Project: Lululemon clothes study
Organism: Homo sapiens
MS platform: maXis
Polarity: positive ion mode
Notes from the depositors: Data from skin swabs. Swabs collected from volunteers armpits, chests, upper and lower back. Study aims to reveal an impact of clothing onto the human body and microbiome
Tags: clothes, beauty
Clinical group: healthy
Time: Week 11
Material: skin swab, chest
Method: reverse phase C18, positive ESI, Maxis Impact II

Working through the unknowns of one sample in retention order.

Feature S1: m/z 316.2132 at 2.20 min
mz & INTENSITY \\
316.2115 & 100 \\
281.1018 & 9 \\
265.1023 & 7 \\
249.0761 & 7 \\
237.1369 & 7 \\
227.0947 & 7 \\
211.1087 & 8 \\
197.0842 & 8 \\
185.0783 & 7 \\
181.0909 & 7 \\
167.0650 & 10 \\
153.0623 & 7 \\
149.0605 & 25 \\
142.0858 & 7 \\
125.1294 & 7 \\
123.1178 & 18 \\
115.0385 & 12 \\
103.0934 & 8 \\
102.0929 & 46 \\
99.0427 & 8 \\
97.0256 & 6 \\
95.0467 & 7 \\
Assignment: Best ion formula, uncertain: C16H30NO5+. A better scan would help confirm this.

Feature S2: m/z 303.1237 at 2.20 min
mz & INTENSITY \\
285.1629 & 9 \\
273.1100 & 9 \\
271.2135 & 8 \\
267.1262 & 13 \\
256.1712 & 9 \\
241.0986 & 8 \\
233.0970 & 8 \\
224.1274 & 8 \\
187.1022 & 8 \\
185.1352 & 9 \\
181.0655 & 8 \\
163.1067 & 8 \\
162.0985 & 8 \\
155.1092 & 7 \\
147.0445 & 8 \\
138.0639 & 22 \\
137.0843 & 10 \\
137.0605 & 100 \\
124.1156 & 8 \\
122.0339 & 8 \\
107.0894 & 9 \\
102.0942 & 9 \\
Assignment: Best ion formula, uncertain: C17H19O5+.
Annotated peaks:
m/z 273.1100 C16H17O4+ loss of CH2O
m/z 181.0655 C13H9O+
m/z 147.0445 C9H7O2+
m/z 137.0605 C8H9O2+

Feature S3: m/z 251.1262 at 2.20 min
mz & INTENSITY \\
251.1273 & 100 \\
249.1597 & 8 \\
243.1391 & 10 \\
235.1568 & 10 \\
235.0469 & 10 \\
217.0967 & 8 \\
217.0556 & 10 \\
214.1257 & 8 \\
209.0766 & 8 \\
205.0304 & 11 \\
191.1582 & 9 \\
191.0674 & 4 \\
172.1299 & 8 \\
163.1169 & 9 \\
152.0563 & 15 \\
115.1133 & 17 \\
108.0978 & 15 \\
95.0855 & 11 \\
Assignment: Best ion formula, uncertain: C12H20NaO4+. A better scan would help confirm this.

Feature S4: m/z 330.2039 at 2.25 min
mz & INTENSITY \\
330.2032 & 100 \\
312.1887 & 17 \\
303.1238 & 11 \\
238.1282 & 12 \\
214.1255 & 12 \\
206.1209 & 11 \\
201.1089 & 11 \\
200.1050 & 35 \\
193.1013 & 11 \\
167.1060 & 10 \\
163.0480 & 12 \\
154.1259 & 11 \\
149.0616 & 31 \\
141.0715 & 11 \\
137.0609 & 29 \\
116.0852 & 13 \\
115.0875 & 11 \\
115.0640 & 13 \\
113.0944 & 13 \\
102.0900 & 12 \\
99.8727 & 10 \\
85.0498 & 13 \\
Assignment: Best ion formula, uncertain: C20H28NO3+. This spectrum alone may not be enough to confirm it.

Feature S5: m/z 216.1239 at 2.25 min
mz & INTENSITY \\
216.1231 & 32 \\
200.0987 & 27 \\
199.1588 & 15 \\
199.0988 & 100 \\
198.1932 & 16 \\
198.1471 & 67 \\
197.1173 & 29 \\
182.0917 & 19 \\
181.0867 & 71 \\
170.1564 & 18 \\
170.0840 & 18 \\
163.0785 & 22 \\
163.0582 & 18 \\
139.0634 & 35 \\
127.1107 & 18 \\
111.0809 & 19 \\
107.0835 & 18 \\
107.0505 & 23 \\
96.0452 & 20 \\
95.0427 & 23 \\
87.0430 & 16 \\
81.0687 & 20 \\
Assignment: Composition C10H18NO4+; not identified further. A better scan would help confirm this.

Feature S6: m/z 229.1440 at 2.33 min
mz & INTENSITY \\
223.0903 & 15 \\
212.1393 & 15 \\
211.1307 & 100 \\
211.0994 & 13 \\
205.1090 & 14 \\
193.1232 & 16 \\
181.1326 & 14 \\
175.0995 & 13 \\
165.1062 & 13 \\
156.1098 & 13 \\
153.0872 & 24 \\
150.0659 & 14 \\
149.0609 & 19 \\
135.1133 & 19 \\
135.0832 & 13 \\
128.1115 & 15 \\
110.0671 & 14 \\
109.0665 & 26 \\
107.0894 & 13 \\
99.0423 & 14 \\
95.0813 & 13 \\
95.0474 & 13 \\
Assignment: Composition C12H21O4+; not identified further. A better scan would help confirm this.

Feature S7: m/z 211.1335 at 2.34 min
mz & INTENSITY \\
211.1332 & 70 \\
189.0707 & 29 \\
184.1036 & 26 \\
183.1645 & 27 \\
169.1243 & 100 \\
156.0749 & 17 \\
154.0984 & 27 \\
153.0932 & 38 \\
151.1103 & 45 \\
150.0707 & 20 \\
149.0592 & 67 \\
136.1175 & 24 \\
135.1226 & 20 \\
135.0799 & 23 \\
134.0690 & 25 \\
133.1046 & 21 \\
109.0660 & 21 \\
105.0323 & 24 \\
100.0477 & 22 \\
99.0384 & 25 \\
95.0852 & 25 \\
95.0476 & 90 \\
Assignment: Best ion formula, uncertain: C12H19O3+.
Annotated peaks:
m/z 211.1332 C12H19O3+ precursor
m/z 169.1243 C10H17O2+ loss of C2H2O
m/z 151.1103 C10H15O+ loss of C2H4O2
m/z 149.0592 C9H9O2+ loss of C3H10O
m/z 135.0799 C9H11O+ loss of C3H8O2
m/z 109.0660 C7H9O+
m/z 105.0323 C7H5O+
m/z 95.0852 C7H11+
m/z 95.0476 C6H7O+

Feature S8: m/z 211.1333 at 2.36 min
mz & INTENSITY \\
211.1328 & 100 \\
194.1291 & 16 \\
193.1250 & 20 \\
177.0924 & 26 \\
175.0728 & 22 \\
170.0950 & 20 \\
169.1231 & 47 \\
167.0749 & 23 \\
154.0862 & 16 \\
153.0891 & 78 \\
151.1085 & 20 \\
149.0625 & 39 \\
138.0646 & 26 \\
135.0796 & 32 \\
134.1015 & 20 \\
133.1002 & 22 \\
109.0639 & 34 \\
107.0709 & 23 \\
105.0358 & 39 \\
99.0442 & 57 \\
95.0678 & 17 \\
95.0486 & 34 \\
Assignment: Best ion formula, uncertain: C12H19O3+.

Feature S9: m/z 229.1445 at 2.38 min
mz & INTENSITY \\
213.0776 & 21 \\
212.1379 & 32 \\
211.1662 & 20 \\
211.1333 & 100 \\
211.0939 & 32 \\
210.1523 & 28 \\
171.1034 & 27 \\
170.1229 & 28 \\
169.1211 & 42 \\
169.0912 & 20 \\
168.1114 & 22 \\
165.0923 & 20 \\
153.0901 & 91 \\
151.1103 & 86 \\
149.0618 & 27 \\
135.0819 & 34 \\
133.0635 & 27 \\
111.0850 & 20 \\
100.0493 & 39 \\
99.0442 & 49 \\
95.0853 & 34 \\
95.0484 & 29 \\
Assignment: Best ion formula, uncertain: C12H21O4+.
Annotated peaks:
m/z 211.1333 C12H19O3+ loss of H2O
m/z 171.1034 C9H15O3+ loss of C3H6O
m/z 169.1211 C10H17O2+ loss of C2H4O2
m/z 165.0923 C10H13O2+ loss of C2H8O2
m/z 153.0901 C9H13O2+ loss of C3H8O2
m/z 151.1103 C10H15O+ loss of C2H6O3
m/z 135.0819 C9H11O+ loss of C3H10O3
m/z 133.0635 C9H9O+ loss of C3H12O3
m/z 99.0442 C5H7O2+
m/z 95.0853 C7H11+
m/z 95.0484 C6H7O+

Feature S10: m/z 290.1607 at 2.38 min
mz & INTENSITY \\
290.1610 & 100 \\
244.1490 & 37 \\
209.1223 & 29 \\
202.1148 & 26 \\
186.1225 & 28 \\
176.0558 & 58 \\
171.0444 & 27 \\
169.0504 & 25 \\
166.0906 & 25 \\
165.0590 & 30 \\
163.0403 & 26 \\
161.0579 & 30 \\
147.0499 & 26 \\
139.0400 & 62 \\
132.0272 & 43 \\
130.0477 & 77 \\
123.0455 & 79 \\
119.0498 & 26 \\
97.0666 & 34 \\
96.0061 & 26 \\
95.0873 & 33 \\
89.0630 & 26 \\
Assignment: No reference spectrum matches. No formula scored well. Fragments with one fitting formula: 97.0666 C6H9O+, 95.0873 C7H11+.

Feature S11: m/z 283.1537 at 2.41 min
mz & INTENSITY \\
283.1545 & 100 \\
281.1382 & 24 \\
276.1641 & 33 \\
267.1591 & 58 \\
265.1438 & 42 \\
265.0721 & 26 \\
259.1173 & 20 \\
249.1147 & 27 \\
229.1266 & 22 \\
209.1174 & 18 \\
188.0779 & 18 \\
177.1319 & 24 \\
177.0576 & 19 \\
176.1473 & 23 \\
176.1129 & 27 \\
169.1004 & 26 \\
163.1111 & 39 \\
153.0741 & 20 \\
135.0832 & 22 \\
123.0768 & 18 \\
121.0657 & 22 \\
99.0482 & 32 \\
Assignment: Best ion formula, uncertain: C15H23O5+.

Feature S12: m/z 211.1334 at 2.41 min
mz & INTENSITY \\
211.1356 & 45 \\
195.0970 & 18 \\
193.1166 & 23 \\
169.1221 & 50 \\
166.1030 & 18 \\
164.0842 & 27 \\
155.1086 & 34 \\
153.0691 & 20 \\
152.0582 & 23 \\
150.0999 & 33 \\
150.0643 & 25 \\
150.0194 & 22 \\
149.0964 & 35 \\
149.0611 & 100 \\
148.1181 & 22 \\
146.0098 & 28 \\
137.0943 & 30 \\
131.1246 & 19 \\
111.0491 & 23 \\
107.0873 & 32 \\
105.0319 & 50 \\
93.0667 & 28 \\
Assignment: Best ion formula, uncertain: C12H19O3+.

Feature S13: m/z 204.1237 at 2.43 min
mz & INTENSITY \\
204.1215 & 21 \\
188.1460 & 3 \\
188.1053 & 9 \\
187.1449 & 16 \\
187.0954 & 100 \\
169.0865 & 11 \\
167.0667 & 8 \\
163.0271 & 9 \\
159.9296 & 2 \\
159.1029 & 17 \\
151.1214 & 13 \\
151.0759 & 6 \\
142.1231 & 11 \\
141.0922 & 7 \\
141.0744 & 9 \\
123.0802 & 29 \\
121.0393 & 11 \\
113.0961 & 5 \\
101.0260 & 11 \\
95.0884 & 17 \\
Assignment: Best ion formula, uncertain: C9H18NO4+.
Annotated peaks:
m/z 204.1215 C9H18NO4+ precursor
m/z 187.0954 C9H15O4+ loss of NH3
m/z 169.0865 C9H13O3+ loss of H2O + NH3
m/z 159.1029 C8H15O3+ loss of CH3NO
m/z 151.0759 C9H11O2+ loss of 2 H2O + NH3
m/z 142.1231 C8H16NO+ loss of CH2O3
m/z 141.0922 C8H13O2+ loss of CH5NO2
m/z 123.0802 C8H11O+ loss of CH7NO3
m/z 113.0961 C7H13O+ loss of C2H5NO3

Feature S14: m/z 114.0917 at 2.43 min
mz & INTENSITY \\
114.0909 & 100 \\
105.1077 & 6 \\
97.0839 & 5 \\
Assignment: Composition C6H12NO+; not identified further. A better scan would help confirm this.

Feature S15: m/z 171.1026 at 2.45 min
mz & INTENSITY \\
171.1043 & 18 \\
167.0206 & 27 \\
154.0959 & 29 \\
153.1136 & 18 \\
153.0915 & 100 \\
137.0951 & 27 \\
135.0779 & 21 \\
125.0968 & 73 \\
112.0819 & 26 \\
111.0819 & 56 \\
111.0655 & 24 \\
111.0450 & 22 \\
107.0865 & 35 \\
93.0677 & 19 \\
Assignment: Likely formula C9H14O3 ([M+H]+, ion C9H15O3+).
Annotated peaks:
m/z 153.0915 C9H13O2+ loss of H2O
m/z 125.0968 C8H13O+ loss of CH2O2
m/z 111.0819 C7H11O+ loss of C2H4O2
m/z 111.0450 C6H7O2+ loss of C3H8O
m/z 107.0865 C8H11+ loss of CH2O2 + H2O

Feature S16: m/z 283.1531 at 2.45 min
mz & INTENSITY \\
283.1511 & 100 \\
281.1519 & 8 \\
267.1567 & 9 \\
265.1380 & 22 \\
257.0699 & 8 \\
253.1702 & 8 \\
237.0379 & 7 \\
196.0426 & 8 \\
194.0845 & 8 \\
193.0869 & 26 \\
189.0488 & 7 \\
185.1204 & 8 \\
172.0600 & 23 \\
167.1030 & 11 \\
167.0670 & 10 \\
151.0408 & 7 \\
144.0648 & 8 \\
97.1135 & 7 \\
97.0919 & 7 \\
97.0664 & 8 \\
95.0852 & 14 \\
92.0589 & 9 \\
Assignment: Best ion formula, uncertain: C15H23O5+. A better scan would help confirm this.

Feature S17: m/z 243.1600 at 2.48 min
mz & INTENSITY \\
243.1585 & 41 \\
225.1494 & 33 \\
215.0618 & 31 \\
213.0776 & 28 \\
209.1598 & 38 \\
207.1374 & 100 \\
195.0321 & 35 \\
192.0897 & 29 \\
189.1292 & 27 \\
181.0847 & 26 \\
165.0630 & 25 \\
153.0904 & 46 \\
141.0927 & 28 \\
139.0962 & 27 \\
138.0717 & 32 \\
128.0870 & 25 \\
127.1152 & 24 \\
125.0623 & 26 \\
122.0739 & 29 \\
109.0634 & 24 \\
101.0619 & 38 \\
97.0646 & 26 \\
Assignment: Best ion formula, uncertain: C13H23O4+. A better scan would help confirm this.

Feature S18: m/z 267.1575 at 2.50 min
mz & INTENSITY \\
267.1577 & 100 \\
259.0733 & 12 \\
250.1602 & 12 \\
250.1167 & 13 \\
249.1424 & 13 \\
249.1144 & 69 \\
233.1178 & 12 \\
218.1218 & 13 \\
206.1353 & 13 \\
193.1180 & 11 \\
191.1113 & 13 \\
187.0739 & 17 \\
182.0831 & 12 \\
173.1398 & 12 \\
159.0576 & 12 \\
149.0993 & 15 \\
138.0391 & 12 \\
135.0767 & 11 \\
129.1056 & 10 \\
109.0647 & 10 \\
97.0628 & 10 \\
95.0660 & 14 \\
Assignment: Best ion formula, uncertain: C15H23O4+. A better scan would help confirm this. Much of the strong signal is not assigned to this ion.

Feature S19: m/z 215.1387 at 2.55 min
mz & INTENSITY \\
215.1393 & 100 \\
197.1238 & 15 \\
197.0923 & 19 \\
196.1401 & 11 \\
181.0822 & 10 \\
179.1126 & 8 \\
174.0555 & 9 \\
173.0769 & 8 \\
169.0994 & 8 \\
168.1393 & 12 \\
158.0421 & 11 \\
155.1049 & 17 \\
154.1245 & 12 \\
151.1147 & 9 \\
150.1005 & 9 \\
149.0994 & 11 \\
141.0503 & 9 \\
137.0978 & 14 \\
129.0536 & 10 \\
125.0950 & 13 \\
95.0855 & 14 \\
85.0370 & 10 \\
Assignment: Composition C10H19N2O3+; not identified further. A better scan would help confirm this.

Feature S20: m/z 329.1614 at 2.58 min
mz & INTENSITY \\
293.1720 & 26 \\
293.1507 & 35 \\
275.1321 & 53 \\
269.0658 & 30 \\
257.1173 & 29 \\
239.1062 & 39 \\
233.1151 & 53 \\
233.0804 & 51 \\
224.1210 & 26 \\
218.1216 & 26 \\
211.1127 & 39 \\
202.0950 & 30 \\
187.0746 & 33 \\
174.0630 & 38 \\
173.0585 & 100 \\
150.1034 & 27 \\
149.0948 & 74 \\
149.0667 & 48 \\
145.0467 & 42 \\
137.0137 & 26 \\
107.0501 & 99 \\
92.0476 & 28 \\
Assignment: Likely formula C16H24O7 ([M+H]+, ion C16H25O7+). A better scan would help confirm this.
Structure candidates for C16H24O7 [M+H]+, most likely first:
Rhododendrin, CC(CCc1ccc(O)cc1)OC1OC(CO)C(O)C(O)C1O (0.22)
CC(O)CCc1ccc(OC2OC(CO)C(O)C(O)C2O)cc1 (0.21)
something else (0.57)
Annotated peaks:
m/z 257.1173 C16H17O3+ loss of H8O4
m/z 239.1062 C16H15O2+ loss of H10O5
m/z 233.1151 C14H17O3+ loss of C2H8O4
m/z 233.0804 C13H13O4+ loss of C3H12O3
m/z 211.1127 C15H15O+
m/z 173.0585 C11H9O2+
m/z 149.0948 C10H13O+
m/z 107.0501 C7H7O+

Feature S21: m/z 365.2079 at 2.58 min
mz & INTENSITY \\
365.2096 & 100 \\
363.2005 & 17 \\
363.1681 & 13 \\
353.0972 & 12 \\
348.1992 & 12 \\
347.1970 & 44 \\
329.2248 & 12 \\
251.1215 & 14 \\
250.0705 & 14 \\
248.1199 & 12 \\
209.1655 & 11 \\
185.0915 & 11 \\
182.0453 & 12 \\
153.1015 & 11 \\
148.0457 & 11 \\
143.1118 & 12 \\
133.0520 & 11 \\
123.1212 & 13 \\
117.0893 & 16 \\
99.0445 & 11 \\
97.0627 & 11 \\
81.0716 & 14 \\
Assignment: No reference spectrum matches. No formula scored well. Neutral losses: H2O to 347.1970. Fragments with one fitting formula: 81.0716 C6H9+.

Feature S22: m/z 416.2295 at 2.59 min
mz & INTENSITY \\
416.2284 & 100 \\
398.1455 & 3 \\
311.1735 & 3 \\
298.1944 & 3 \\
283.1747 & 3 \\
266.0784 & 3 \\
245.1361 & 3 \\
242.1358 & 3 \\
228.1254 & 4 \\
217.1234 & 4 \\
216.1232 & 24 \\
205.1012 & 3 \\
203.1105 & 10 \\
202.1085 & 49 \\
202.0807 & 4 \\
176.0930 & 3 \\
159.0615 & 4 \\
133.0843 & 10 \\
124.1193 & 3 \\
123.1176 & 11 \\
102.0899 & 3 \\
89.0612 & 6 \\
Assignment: Likely formula C20H33NO8 ([M+H]+, ion C20H34NO8+). A better scan would help confirm this.
Structure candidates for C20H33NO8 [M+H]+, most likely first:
COC(=O)CCC(=O)OCCN1C(C)(C)CC(OC(=O)CCC(=O)O)CC1(C)C (in silico) (0.14)
something else (0.86)
Annotated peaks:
m/z 416.2284 C20H34NO8+ precursor
m/z 283.1747 C12H27O7+
m/z 245.1361 C12H21O5+
m/z 228.1254 C11H18NO4+
m/z 217.1234 C14H17O2+
m/z 216.1232 C10H18NO4+
m/z 205.1012 C16H13+
m/z 202.1085 C9H16NO4+
m/z 176.0930 C7H14NO4+
m/z 133.0843 C6H13O3+
m/z 123.1176 C9H15+
m/z 102.0899 C5H12NO+
m/z 89.0612 C4H9O2+
